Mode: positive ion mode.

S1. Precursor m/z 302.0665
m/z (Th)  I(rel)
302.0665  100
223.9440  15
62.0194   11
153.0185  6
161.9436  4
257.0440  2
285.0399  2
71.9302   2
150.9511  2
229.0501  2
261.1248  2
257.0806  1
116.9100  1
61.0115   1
Tentative composition C15H12NO6+. Elutes at 409 s.

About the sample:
Instrument: Q Exactive
Preparation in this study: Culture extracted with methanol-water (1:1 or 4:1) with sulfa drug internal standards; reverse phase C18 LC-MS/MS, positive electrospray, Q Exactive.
Run details: time: 0 h; run type: medium control; method: C18 reverse phase, positive ESI, Q Exactive; treatment: chemical mixture added; extract: methanol-water 1:1
Data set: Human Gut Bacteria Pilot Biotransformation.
Keywords: biotransformation, hamburger
